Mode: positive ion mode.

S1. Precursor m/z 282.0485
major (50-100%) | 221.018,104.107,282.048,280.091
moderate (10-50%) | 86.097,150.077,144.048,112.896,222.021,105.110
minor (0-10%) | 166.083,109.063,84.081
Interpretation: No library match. No confident formula. RT 0.3 min.

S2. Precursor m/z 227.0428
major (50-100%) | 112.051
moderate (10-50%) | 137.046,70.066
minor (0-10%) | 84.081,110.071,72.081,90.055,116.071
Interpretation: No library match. No confident formula. By mass alone: 72.081 C4H10N+, 70.066 C4H8N+. RT 0.4 min.

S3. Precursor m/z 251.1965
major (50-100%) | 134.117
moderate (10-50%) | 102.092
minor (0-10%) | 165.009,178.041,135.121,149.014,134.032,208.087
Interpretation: Ion formula probably C11H27N2O4+. RT 0.3 min.
Peak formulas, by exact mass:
- 134.117 = C6H16NO2+
- 102.092 = C5H12NO+
Chance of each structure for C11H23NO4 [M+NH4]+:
- tert-butyl N,N-bis(2-methoxyethyl)carbamate, COCCN(CCOC)C(=O)OC(C)(C)C, p=15%
- not listed, p=85%

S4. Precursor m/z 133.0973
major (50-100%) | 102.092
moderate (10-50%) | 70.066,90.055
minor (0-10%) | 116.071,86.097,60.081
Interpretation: C5H13N2O2+; most likely C5H12N2O2 as [M+H]+. No structure assigned. RT 0.3 min.

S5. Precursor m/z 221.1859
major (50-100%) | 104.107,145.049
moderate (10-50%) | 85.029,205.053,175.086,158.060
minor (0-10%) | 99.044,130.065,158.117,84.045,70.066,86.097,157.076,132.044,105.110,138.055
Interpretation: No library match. No confident formula. By mass alone: 104.107 C5H14NO+, 86.097 C5H12N+. Often a marker: 104.107 (choline); isomers are possible. RT 0.5 min.

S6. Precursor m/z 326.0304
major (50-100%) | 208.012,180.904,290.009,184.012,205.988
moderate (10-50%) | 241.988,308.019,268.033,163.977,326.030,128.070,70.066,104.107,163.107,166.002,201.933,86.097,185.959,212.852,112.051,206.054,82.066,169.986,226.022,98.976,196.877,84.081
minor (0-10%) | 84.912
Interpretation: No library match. No confident formula. Losses from the precursor: C6H10O5 to 163.977. By mass alone: 104.107 C5H14NO+, 86.097 C5H12N+, 84.081 C5H10N+, 82.066 C5H8N+, 70.066 C4H8N+. Often a marker: 104.107 (choline), 86.097 (leucine or isoleucine immonium), 70.066 (proline immonium); isomers are possible. RT 0.3 min.

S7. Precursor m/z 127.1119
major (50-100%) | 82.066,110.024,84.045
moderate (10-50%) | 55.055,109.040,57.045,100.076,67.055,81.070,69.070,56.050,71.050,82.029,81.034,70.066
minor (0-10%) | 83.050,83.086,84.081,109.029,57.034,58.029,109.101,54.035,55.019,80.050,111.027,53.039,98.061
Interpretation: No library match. No confident formula. Losses from the precursor: C2H6O to 81.070, C4H8 to 71.050. By mass alone: 109.101 C8H13+, 84.081 C5H10N+, 83.086 C6H11+, 83.050 C5H7O+, 82.066 C5H8N+, 81.070 C6H9+, 71.050 C4H7O+, 70.066 C4H8N+, 69.070 C5H9+, 67.055 C5H7+, 57.045 C2H5N2+, 57.034 C3H5O+, 56.050 C3H6N+, 55.055 C4H7+, 55.019 C3H3O+, 54.035 C3H4N+, 53.039 C4H5+. RT 0.2 min.

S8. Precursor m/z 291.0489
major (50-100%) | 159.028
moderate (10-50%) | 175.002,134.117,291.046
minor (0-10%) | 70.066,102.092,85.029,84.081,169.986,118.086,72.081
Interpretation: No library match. No confident formula. By mass alone: 85.029 C4H5O2+, 84.081 C5H10N+, 70.066 C4H8N+. RT 0.3 min.

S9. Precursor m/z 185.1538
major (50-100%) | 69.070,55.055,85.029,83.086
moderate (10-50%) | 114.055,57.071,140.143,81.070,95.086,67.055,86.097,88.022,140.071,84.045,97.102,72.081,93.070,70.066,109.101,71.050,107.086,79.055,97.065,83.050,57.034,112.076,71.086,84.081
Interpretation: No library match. No confident formula. By mass alone: 140.143 C9H18N+, 112.076 C6H10NO+, 109.101 C8H13+, 97.102 C7H13+, 95.086 C7H11+, 85.029 C4H5O2+, 83.086 C6H11+, 83.050 C5H7O+, 81.070 C6H9+, 71.086 C5H11+, 71.050 C4H7O+, 69.070 C5H9+, 67.055 C5H7+, 57.071 C4H9+, 57.034 C3H5O+, 55.055 C4H7+. RT 0.2 min.

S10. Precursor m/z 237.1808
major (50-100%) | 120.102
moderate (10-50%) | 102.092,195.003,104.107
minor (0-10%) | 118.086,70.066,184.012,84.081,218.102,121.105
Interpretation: Ion formula probably C10H25N2O4+. The call may need more than this one scan. RT 0.3 min.
Peak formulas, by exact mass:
- 120.102 = C5H14NO2+
- 118.086 = C5H12NO2+
- 104.107 = C5H14NO+
- 102.092 = C5H12NO+
- 84.081 = C5H10N+
- 70.066 = C4H8N+

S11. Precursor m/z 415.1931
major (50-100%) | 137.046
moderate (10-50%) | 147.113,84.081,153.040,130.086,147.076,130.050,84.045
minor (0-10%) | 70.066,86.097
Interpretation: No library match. Ranked ion formulas (unconfirmed): C16H27N6O7+ (score 0.08, explains 89%). By mass alone: 147.113 C6H15N2O2+, 147.076 C5H11N2O3+, 130.050 C5H8NO3+, 86.097 C5H12N+, 84.081 C5H10N+, 84.045 C4H6NO+, 70.066 C4H8N+. Often a marker: 84.081 (lysine or pipecolate immonium); isomers are possible. RT 0.4 min.

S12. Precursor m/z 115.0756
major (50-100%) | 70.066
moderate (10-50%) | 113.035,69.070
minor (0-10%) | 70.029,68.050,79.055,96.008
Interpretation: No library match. No confident formula. Losses from the precursor: CH2O2 to 69.070. By mass alone: 70.066 C4H8N+, 70.029 C3H4NO+, 69.070 C5H9+, 68.050 C4H6N+. Often a marker: 70.066 (proline immonium); isomers are possible. RT 0.2 min.

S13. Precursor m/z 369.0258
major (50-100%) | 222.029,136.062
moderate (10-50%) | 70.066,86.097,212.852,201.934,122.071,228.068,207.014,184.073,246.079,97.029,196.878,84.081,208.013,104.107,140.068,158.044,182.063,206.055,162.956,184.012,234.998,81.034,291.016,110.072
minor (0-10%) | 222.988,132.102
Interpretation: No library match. No confident formula. By mass alone: 122.071 C6H8N3+, 104.107 C5H14NO+, 86.097 C5H12N+, 84.081 C5H10N+, 81.034 C5H5O+, 70.066 C4H8N+. Often a marker: 104.107 (choline), 84.081 (lysine or pipecolate immonium), 70.066 (proline immonium); isomers are possible. RT 0.3 min.

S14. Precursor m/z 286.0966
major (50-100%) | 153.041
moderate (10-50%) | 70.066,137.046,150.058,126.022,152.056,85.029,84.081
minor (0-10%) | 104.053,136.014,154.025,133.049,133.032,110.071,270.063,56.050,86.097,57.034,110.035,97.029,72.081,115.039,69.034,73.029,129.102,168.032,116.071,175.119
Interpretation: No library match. No confident formula. By mass alone: 115.039 C5H7O3+, 86.097 C5H12N+, 85.029 C4H5O2+, 84.081 C5H10N+, 72.081 C4H10N+, 70.066 C4H8N+, 69.034 C4H5O+, 57.034 C3H5O+, 56.050 C3H6N+. Often a marker: 70.066 (proline immonium); isomers are possible. RT 0.4 min.

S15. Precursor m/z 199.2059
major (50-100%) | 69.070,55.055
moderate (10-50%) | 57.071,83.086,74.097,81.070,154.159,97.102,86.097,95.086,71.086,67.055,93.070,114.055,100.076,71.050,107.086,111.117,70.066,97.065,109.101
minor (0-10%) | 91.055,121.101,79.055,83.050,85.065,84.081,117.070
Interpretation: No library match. No confident formula. By mass alone: 154.159 C10H20N+, 111.117 C8H15+, 97.102 C7H13+, 85.065 C5H9O+, 83.086 C6H11+, 71.086 C5H11+, 71.050 C4H7O+, 69.070 C5H9+, 57.071 C4H9+, 55.055 C4H7+. RT 0.2 min.

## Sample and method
Organism or sample type: Mus musculus
Acquired on: Q Exactive Plus
Material: liver
Health: acute Chagas disease
Method: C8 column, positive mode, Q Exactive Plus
Time: 17 days after infection
Treatment: infected, vehicle (water)
Strain: C3H/HeJ
Title: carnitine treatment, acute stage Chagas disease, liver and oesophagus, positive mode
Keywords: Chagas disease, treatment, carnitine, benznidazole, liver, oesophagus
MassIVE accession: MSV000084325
